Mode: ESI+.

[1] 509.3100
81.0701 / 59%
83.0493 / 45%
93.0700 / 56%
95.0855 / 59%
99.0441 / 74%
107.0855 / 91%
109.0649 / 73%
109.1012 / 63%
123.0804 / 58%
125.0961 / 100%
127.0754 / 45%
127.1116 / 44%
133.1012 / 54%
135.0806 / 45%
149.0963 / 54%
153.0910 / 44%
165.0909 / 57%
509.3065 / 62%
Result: Candidate ion formulas, none certain: C28H45O8+ (100% of fragment height). Assuming C28H45O8+: fragment formulas: 107.0855 C8H11+, 99.0441 C5H7O2+. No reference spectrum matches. Retention 3.2 min.

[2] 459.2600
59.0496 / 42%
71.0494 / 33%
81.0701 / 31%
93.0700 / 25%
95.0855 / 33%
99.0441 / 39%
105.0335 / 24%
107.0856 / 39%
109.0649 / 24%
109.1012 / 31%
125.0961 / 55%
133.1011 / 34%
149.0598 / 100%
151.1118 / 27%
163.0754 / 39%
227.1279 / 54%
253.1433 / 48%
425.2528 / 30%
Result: The ion is C23H39O9+. A better scan would help confirm this. (p = 0.93). Retention 3.4 min.

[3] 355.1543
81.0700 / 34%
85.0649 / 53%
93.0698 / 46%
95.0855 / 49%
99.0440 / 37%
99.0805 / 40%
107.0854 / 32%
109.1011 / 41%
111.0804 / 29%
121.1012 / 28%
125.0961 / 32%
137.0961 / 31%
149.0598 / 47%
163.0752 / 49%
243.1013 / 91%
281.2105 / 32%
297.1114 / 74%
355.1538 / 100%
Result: C21H23O5+; most likely C21H22O5 as [M+H]+. No structure assigned. A better scan would help confirm this. (p = 0.84). Retention 3.5 min.
Possible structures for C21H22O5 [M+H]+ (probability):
  0.23 COc1cc(OC)c2cc1CCC(=O)CCCC(=O)c1ccc(O)c-2c1
  0.04 COc1cc2cc(c1OC)Oc1ccc(cc1)CCC(=O)CC(=O)CC2
  0.73 something else

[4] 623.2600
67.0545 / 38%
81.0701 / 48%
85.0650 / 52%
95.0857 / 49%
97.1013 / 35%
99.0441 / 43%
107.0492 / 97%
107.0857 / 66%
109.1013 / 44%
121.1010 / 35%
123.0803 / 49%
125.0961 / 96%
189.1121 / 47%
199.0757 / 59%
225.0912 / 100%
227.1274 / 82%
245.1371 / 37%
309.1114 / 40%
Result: Small ions: 107.0857 C8H11+, 107.0492 C7H7O+, 85.0650 C5H9O+. Candidate ion formulas, none certain: C36H40NaO8+ (100% of fragment height). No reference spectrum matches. Retention 3.5 min.

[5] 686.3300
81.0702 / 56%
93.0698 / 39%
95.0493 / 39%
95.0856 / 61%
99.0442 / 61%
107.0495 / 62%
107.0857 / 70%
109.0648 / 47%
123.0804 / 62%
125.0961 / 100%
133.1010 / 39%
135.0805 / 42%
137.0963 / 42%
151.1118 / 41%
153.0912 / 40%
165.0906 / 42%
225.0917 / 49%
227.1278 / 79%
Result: Small ions: 107.0857 C8H11+, 107.0495 C7H7O+, 95.0856 C7H11+. Candidate ion formulas, none certain: C33H53NO12P+ (100% of fragment height). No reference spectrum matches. Retention 3.5 min.

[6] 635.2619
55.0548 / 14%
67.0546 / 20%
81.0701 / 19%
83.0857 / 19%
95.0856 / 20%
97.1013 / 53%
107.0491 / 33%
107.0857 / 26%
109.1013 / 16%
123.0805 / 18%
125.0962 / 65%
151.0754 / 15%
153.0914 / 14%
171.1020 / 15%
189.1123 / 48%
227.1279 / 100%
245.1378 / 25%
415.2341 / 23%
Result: Small ions: 107.0857 C8H11+, 107.0491 C7H7O+, 97.1013 C7H13+. Candidate ion formulas, none certain: C39H39O8+ (100% of fragment height). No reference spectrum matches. Retention 3.5 min.

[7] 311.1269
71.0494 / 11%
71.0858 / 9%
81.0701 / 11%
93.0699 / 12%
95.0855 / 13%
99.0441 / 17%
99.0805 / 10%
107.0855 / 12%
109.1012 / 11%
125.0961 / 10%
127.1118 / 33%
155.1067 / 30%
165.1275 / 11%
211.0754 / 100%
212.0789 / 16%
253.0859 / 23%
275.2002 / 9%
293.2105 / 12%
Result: Small ions: 155.1067 C9H15O2+, 127.1118 C8H15O+, 99.0441 C5H7O2+. Candidate ion formulas, none certain: C19H19O4+ (87% of fragment height); C11H23N2O6S+ (92% of fragment height). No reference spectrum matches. Retention 3.6 min.

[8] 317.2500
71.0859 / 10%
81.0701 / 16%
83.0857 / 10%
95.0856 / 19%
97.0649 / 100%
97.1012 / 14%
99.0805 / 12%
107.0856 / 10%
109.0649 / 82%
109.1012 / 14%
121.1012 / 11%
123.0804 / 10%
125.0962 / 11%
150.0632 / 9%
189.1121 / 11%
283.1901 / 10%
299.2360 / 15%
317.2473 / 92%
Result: Small ions: 109.0649 C7H9O+, 97.0649 C6H9O+, 95.0856 C7H11+. Candidate ion formulas, none certain: C18H37O2S+ (83% of fragment height). The first would be C18H36O2S as [M+H]+. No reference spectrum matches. Retention 3.7 min.

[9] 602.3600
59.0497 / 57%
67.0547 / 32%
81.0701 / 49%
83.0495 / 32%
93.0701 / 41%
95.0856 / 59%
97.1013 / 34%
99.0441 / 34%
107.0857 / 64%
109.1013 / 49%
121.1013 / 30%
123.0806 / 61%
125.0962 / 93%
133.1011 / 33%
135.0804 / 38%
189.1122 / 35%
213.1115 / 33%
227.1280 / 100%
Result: Small ions: 107.0857 C8H11+, 95.0856 C7H11+, 59.0497 C3H7O+. Candidate ion formulas, none certain: C34H53NO6P+ (100% of fragment height). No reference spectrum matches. Retention 3.7 min.

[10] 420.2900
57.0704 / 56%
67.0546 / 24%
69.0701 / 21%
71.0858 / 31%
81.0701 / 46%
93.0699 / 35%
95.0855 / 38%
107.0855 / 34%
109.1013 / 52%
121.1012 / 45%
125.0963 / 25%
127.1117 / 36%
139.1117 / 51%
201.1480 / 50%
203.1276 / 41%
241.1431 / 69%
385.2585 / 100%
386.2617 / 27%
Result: Small ions: 139.1117 C9H15O+, 109.1013 C8H13+, 57.0704 C4H9+. No formula scored well. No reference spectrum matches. Retention 4.1 min.

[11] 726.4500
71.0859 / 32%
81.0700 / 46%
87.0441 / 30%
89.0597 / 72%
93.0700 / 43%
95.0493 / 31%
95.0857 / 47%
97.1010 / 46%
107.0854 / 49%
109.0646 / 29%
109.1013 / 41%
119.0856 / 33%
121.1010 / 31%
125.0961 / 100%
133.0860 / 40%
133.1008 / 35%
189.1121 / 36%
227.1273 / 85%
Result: Small ions: 107.0854 C8H11+, 95.0857 C7H11+, 89.0597 C4H9O2+. Possible markers: 89.0597 (polyethylene glycol unit). No formula scored well. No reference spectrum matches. Retention 4.1 min.

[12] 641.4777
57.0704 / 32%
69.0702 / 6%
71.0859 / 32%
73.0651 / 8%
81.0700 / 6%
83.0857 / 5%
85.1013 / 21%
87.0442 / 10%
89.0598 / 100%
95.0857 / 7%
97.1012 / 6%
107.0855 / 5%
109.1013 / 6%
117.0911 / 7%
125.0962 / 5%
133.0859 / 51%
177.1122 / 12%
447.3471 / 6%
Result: Small ions: 133.0859 C6H13O3+, 89.0598 C4H9O2+, 57.0704 C4H9+. Possible markers: 133.0859 (polyethylene glycol unit), 89.0598 (polyethylene glycol unit). No formula scored well. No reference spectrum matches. Retention 4.8 min.

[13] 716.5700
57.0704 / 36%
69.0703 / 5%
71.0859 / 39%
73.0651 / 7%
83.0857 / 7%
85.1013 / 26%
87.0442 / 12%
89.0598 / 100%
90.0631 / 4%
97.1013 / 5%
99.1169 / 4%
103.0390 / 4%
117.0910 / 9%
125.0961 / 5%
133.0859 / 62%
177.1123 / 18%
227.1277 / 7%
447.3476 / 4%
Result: Small ions: 133.0859 C6H13O3+, 89.0598 C4H9O2+, 71.0859 C5H11+. Possible markers: 133.0859 (polyethylene glycol unit), 89.0598 (polyethylene glycol unit). Candidate ion formulas, none certain: C40H78NO9+ (95% of fragment height). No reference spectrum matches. Retention 4.8 min.

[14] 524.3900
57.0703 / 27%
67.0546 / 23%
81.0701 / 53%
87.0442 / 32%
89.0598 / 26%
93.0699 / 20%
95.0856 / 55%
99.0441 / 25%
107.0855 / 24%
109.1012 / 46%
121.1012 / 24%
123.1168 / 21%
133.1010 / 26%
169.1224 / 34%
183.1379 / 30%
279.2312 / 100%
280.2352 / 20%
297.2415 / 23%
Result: Small ions: 109.1012 C8H13+, 95.0856 C7H11+, 81.0701 C6H9+. No formula scored well. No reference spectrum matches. Retention 5.0 min.

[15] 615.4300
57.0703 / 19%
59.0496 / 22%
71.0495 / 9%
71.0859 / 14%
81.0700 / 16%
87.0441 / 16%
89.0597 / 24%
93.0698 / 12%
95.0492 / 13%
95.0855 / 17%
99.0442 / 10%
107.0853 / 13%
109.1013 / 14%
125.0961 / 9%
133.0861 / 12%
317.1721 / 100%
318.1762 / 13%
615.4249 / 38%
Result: Small ions: 89.0597 C4H9O2+, 59.0496 C3H7O+, 57.0703 C4H9+. Possible markers: 89.0597 (polyethylene glycol unit). No formula scored well. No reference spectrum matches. Retention 5.1 min.

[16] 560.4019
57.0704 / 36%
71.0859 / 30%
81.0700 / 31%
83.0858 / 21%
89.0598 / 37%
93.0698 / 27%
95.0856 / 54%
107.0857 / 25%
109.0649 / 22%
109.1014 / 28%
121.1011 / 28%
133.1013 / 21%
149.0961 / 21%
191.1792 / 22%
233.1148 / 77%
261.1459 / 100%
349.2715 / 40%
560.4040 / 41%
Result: Best ion formula, uncertain: C28H60NNaO6P+. This ion alone may not settle the call. (p = 0.67). Retention 5.2 min.

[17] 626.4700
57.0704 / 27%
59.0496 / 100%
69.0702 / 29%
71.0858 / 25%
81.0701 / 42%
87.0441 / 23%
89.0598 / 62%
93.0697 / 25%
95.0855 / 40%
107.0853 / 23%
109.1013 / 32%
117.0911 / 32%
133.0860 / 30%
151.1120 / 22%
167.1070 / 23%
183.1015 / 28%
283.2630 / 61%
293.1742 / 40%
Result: Small ions: 89.0598 C4H9O2+, 81.0701 C6H9+, 59.0496 C3H7O+. Possible markers: 89.0598 (polyethylene glycol unit). No formula scored well. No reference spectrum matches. Retention 5.3 min.

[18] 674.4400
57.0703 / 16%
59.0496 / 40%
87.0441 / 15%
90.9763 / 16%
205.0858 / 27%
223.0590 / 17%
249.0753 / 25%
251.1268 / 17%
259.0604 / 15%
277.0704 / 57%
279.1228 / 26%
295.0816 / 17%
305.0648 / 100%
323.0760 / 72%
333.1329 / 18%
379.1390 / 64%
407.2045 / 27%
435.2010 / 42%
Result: Small ions: 87.0441 C4H7O2+, 59.0496 C3H7O+, 57.0703 C4H9+. No formula scored well. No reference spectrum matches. Retention 5.4 min.

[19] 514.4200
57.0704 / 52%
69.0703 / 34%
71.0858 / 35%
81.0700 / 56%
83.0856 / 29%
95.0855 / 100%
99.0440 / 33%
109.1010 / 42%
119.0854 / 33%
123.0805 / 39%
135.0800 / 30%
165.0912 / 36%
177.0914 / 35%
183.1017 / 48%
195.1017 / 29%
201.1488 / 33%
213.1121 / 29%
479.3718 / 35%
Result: Small ions: 95.0855 C7H11+, 81.0700 C6H9+, 57.0704 C4H9+. No formula scored well. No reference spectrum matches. Retention 5.5 min.

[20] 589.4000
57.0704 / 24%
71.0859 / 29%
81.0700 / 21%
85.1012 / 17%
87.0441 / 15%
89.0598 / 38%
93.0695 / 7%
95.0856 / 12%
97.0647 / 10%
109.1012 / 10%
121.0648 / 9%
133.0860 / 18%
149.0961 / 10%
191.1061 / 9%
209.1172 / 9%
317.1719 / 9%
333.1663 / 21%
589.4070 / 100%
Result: Small ions: 89.0598 C4H9O2+, 71.0859 C5H11+, 57.0704 C4H9+. Possible markers: 89.0598 (polyethylene glycol unit). No formula scored well. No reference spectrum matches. Retention 5.5 min.

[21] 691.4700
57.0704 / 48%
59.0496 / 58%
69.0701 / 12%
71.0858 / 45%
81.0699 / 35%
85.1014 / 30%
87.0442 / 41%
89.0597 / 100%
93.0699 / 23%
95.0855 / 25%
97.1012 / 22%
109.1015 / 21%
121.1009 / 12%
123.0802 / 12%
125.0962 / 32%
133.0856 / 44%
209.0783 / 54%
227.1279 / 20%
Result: Small ions: 89.0597 C4H9O2+, 59.0496 C3H7O+, 57.0704 C4H9+. Possible markers: 89.0597 (polyethylene glycol unit). No formula scored well. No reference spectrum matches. Retention 5.5 min.

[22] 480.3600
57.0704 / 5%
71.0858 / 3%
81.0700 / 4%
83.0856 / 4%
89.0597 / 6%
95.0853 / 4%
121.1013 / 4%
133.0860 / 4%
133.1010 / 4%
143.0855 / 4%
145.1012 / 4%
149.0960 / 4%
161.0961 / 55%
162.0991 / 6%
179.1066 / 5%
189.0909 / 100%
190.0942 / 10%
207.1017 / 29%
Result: Small ions: 89.0597 C4H9O2+. Candidate ion formulas, none certain: C28H51NO3P+ (90% of fragment height). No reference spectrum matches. Retention 5.5 min.

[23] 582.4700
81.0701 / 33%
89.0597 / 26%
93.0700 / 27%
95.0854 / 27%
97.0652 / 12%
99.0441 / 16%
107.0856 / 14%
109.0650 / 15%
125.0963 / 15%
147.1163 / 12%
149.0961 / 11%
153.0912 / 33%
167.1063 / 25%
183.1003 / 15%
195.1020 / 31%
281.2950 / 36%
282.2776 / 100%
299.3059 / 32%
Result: Small ions: 95.0854 C7H11+, 93.0700 C7H9+, 81.0701 C6H9+. No formula scored well. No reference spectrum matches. Retention 5.8 min.

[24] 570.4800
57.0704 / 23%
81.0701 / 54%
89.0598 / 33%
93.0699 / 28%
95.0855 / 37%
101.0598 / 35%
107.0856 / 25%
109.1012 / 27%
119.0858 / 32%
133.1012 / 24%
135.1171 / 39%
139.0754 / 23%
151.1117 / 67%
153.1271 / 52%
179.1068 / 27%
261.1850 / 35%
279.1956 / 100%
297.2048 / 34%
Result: Small ions: 151.1117 C10H15O+, 135.1171 C10H15+, 81.0701 C6H9+. No formula scored well. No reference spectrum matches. Retention 5.9 min.

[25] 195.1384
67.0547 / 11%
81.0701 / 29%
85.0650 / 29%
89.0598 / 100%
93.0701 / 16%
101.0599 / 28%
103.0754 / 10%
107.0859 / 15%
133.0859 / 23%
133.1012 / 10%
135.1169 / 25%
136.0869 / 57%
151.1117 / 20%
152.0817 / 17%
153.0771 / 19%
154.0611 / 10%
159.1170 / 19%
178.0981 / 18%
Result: Mass differences fit 2 H2O to 159.1170, C2H4O2 to 135.1169. C12H19O2+; most likely C12H18O2 as [M+H]+. No structure assigned. (p = 0.75). Retention 6.1 min.

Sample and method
Sample origin: Homo sapiens
Acquired on: Q Exactive
Method: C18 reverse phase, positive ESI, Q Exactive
Time: day 3
Extract: ethanol-water (9:1)
Material: arm skin swab
